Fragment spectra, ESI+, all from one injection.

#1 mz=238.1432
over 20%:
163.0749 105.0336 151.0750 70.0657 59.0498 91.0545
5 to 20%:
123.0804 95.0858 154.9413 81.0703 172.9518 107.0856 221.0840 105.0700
By mass alone: 123.0804 C8H11O+, 107.0856 C8H11+, 105.0700 C8H9+, 95.0858 C7H11+, 91.0545 C7H7+. Often a marker: 91.0545 (benzyl or tropylium); isomers are possible. No formula scored well. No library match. It comes off at 23.9 min.

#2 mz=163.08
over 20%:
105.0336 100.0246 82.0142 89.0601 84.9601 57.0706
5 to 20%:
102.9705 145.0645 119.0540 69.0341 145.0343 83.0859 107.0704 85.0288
By mass alone: 89.0601 C4H9O2+. Often a marker: 89.0601 (polyethylene glycol unit); isomers are possible. No formula scored well. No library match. It comes off at 24.1 min.

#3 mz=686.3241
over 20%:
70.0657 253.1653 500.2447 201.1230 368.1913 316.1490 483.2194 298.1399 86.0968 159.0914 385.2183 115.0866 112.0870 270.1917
By mass alone: 159.0914 C10H11N2+, 115.0866 C5H11N2O+, 112.0870 C5H10N3+, 86.0968 C5H12N+. Often a marker: 159.0914 (tryptophan immonium), 86.0968 (leucine or isoleucine immonium); isomers are possible. No formula scored well. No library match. It comes off at 24.1 min.

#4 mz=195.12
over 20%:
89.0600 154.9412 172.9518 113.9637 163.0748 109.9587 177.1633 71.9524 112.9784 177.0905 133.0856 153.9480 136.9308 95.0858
By mass alone: 95.0858 C7H11+. No formula scored well. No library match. It comes off at 24.1 min.

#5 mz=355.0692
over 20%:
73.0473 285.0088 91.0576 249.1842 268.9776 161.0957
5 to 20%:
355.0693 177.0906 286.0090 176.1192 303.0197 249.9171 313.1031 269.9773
Reads as siloxane background ion. Confidence 0.95. It comes off at 24.1 min.

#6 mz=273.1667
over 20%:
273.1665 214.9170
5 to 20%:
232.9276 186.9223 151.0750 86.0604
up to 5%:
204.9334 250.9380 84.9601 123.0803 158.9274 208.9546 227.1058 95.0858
By mass alone: 95.0858 C7H11+. No formula scored well. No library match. It comes off at 24.2 min.

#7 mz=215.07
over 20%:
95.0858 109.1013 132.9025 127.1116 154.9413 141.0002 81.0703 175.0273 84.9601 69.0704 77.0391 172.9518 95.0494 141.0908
By mass alone: 141.0908 C8H13O2+, 95.0858 C7H11+, 95.0494 C6H7O+. No formula scored well. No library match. It comes off at 24.2 min.

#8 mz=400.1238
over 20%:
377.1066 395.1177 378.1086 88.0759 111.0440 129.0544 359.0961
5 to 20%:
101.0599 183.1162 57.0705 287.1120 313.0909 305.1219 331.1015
By mass alone: 129.0544 C6H9O3+, 111.0440 C6H7O2+, 101.0599 C5H9O2+, 88.0759 C4H10NO+. No formula scored well. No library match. It comes off at 24.2 min.

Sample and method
Source: Aspergillus wentii
Acquired on: Q Exactive
Title: FAC-MS A terreus
Keywords: FAC-MS
Repository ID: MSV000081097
